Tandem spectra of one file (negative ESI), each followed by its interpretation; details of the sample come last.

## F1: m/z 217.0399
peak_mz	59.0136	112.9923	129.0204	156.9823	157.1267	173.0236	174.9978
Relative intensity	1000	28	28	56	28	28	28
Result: Fragments with one fitting formula: 59.0136 C2H3O2-. Candidate ion formulas, none certain: C6H9N4O3S- 0.28. Elutes at 4.8 min.

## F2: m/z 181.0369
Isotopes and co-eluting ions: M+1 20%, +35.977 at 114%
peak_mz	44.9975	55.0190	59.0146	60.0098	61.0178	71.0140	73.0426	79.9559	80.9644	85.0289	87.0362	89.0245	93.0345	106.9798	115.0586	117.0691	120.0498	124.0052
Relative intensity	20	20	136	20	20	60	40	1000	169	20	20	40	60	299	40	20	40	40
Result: Fragments with one fitting formula: 71.0140 C3H3O2-, 59.0146 C2H3O2-. Elutes at 4.7 min.

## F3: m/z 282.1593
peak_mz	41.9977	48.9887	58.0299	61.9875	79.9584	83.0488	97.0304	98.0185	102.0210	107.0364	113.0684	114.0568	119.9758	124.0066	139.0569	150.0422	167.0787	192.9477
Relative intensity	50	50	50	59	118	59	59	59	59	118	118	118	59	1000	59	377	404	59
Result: Fragments with one fitting formula: 58.0299 C2H4NO-. Elutes at 4.8 min.

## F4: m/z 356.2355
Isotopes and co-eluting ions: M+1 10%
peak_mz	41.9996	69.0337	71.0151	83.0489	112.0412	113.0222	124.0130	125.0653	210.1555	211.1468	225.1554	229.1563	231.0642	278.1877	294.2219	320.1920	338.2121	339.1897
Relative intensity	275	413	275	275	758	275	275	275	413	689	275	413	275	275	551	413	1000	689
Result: Fragments with one fitting formula: 71.0151 C3H3O2-. Elutes at 4.7 min.

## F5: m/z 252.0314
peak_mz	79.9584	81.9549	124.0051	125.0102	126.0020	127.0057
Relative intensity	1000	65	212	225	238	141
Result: Candidate ion formulas, none certain: C11H10NO4S- 0.41. Elutes at 4.6 min.

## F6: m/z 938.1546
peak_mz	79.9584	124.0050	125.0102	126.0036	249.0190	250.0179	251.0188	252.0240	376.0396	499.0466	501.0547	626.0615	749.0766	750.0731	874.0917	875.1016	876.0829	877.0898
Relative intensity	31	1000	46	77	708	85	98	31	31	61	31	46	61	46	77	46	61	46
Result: Likely multiply charged ion. Another ion of the same compound would help confirm this. Estimated probability 0.90. The spectrum may be mixed. Elutes at 4.6 min.

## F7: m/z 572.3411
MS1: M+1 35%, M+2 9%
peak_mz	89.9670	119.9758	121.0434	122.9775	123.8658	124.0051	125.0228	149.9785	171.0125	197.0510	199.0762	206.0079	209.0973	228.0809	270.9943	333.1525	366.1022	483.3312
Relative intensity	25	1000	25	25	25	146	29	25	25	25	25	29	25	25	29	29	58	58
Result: Candidate ion formulas, none certain: C33H50NO5S- 0.10. Elutes at 4.8 min.

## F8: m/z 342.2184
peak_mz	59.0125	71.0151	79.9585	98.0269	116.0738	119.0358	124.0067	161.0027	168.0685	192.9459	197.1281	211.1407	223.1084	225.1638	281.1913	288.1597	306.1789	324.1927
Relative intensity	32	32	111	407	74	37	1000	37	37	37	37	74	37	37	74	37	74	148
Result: Fragments with one fitting formula: 116.0738 C5H10NO2-, 98.0269 C4H4NO2-. Elutes at 4.7 min.

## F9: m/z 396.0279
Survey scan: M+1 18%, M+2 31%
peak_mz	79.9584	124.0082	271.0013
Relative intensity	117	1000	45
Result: Unknown. Elutes at 4.6 min.

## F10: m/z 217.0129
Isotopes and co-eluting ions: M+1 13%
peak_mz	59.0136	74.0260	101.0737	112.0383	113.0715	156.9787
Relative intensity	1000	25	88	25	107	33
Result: Fragments with one fitting formula: 59.0136 C2H3O2-. Candidate ion formulas, none certain: C5H6N4O4P- 0.28. Elutes at 4.7 min.

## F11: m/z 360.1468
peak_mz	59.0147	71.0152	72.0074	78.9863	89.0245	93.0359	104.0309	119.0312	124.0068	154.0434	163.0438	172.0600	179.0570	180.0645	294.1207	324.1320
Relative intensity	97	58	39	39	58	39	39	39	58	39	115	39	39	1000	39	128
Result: Precursor loses 2 H2O to 324.1320. Fragments with one fitting formula: 89.0245 C3H5O3-, 71.0152 C3H3O2-, 59.0147 C2H3O2-. Candidate ion formulas, none certain: C16H26NO6S- 0.31. Elutes at 4.7 min.

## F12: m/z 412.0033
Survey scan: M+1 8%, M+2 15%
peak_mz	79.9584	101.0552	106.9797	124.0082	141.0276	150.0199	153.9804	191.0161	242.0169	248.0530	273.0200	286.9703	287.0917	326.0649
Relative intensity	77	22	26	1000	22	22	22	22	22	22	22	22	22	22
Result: Not annotated. Elutes at 4.6 min.

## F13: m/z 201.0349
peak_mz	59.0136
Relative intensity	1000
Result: Fragments with one fitting formula: 59.0136 C2H3O2-. Candidate ion formulas, none certain: C7H9N2O3S- 0.39. Elutes at 4.7 min.

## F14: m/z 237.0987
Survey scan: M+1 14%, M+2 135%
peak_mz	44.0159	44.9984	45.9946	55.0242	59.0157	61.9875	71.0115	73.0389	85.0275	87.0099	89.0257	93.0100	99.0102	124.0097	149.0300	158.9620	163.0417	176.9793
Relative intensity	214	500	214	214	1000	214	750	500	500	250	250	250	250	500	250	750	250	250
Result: Fragments with one fitting formula: 87.0099 C3H3O3-, 59.0157 C2H3O2-. Elutes at 4.8 min.

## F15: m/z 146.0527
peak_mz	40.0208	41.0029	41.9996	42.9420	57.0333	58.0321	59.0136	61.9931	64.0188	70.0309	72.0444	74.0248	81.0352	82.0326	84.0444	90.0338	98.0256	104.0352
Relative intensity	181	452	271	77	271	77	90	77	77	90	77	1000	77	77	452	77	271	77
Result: Fragments with one fitting formula: 72.0444 C3H6NO-, 70.0309 C3H4NO-. Elutes at 4.7 min.

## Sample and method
Species: Haliotis discus hannai
MS platform: ABI Sciex 5600 TripleTOF
Preparation in this study: Hepatopancreas of three pooled abalones ground in liquid nitrogen, extracted with methanol:acetonitrile:water 2:2:1, dried and reconstituted; HILIC UHPLC (BEH Amide) on TripleTOF 6600, positive and negative mode.
Study design: Juvenile Pacific abalone were acclimated at 10 °C or 30 °C for 62 days, then exposed to acute 31 °C heat stress. Hepatopancreas metabolomes were compared before and after heat exposure to study metabolic adaptation to heat.
Acclimation: 30 °C for 62 days
Treatment: 31 °C acute heat for 3 hours
Material: hepatopancreas
Method: negative ion mode, HILIC
Study: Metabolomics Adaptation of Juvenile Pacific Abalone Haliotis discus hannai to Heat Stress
